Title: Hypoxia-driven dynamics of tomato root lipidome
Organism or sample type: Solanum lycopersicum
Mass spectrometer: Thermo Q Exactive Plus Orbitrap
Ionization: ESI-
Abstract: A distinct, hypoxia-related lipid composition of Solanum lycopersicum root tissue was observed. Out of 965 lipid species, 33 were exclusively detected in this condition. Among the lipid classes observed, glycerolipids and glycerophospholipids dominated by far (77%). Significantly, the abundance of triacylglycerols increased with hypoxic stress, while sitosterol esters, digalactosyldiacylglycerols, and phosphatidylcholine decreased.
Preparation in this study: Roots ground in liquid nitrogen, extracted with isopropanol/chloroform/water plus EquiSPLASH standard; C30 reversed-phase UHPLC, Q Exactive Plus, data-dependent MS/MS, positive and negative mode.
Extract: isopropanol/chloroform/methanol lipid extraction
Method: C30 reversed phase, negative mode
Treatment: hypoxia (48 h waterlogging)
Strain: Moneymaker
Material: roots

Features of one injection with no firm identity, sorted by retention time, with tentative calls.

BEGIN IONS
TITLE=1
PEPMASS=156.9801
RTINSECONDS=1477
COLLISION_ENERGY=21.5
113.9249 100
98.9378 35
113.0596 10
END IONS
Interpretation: Likely inorganic or metal-containing ion.

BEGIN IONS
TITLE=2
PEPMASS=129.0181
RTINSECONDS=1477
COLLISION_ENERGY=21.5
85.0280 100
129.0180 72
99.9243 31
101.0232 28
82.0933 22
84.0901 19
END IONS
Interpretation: Likely inorganic or metal-containing ion. A better scan would help confirm this. The spectrum may be mixed.

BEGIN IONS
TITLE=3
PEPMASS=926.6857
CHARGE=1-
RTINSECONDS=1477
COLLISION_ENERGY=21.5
926.6861 100 precursor
279.2331 77 C18H31O2-
395.3897 22 C26H51O2-
102.9687 5
880.6431 5 C50H91NO9P- loss of C2H6O
664.4568 3
END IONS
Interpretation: Probably PS 46:2, C52H98NO10P, as [M-H]-.

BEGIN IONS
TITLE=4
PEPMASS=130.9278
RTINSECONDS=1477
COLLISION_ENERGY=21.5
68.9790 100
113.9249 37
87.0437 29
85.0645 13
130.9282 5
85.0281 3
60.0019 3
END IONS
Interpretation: Likely inorganic or metal-containing ion. The spectrum may be mixed.

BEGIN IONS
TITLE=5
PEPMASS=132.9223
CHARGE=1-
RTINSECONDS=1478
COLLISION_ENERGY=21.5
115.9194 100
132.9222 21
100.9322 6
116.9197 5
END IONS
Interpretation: Likely inorganic or metal-containing ion. A better scan would help confirm this.

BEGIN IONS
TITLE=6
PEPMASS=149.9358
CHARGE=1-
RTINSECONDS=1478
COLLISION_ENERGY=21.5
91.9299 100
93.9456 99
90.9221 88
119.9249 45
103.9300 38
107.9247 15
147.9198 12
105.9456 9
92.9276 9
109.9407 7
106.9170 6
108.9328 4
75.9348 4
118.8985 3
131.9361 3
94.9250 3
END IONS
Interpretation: Likely inorganic or metal-containing ion.

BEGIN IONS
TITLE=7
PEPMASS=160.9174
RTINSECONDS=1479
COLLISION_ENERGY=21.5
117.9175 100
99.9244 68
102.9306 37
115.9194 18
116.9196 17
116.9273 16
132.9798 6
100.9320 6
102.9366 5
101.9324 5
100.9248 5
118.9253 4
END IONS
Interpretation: Likely inorganic or metal-containing ion. The spectrum may be mixed.

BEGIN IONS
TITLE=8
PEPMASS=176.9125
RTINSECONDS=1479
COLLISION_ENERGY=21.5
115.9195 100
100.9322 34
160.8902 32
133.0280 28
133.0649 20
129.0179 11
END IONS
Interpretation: Likely inorganic or metal-containing ion.

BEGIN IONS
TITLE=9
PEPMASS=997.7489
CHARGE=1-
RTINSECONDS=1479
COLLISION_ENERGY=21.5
997.7480 100 precursor
279.2330 34 C18H31O2-
255.2328 21 C16H31O2-
269.2487 19 C17H33O2-
110.8649 5
391.2253 2 C19H36O6P-
405.2410 2 C20H38O6P-
735.5200 2 C39H76O10P-
717.5030 1
END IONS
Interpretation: C57H106O11P-; most likely C57H107O11P as [M-H]-. No structure assigned.
Candidates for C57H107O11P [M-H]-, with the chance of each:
- CCCCCC=CCC=CCCCCCCCC(=O)OC(COC(=O)CCCCCCCCCCCCCCC)COP(=O)(O)OCC(O)COC(=O)CCCCCCCCCCCCCCCC (in silico): 0.12
- CCCCCC=CCC=CCCCCCCCC(=O)OC(COC(=O)CCCCCCCCCCCCCCCC)COP(=O)(O)OCC(O)COC(=O)CCCCCCCCCCCCCCC (in silico): 0.05
- CCCCCC=CCC=CCCCCCCCC(=O)OC(COC(=O)CCCCCCCCCCCCCCCC)COP(=O)(O)OCC(CO)OC(=O)CCCCCCCCCCCCCCC (in silico): 0.03
- other: 0.80

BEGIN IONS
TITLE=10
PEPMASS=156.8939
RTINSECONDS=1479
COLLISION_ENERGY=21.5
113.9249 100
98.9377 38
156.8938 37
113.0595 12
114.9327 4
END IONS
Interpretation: Likely inorganic or metal-containing ion. The spectrum may be mixed.

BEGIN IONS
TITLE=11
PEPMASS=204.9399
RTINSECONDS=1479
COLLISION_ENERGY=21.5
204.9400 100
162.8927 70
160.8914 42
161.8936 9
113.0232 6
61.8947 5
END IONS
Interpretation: Likely inorganic or metal-containing ion. A better scan would help confirm this.

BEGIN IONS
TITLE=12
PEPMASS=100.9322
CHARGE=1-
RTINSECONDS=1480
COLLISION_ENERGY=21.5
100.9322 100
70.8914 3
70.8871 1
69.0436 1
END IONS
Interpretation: Likely inorganic or metal-containing ion. A better scan would help confirm this.

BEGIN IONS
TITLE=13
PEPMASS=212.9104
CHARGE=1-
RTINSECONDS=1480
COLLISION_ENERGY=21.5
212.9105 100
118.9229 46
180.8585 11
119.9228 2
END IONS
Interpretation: Likely inorganic or metal-containing ion.

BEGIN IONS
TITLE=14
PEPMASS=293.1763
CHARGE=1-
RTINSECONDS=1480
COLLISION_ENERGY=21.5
236.1051 100 C13H16O4-•
221.1544 74 C14H21O2- loss of C3H4O2
293.1765 44 precursor
260.8778 16
220.1474 9
71.0123 8
112.9843 6
249.1865 5 C16H25O2- loss of CO2
123.9215 3
165.8450 3
END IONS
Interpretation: C17H25O4-; most likely C17H26O4 as [M-H]-. No structure assigned. A better scan would help confirm this.

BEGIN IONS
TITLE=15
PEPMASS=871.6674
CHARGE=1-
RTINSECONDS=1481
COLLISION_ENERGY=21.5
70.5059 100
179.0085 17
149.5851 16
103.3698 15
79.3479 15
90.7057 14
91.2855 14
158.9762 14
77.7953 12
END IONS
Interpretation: Best ion formula, uncertain: C53H91O9-. A better scan would help confirm this. Some main peaks are unassigned, so the spectrum may be mixed.

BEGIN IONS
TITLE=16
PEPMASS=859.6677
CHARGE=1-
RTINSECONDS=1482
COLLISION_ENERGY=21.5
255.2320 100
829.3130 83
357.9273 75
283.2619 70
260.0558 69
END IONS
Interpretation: Best ion formula, uncertain: C52H91O9-.

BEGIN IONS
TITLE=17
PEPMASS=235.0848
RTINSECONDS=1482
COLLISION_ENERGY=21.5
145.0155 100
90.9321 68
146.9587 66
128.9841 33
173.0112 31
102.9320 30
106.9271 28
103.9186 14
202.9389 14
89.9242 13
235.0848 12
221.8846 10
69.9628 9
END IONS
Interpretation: Likely inorganic or metal-containing ion. A better scan would help confirm this.

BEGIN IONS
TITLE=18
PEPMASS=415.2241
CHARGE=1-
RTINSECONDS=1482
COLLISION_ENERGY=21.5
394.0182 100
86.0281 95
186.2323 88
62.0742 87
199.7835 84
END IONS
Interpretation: Best ion formula, uncertain: C23H31N2O5-. Another ion of the same compound would help confirm this. Some main peaks are unassigned, so the spectrum may be mixed.

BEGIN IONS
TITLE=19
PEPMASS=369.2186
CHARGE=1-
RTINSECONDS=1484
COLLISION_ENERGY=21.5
70.8097 100
295.1811 80 C19H23N2O- loss of C3H6O2
233.1654 71 C14H21N2O-
89.5949 19
104.6276 15
END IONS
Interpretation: Best ion formula, uncertain: C22H29N2O3-.
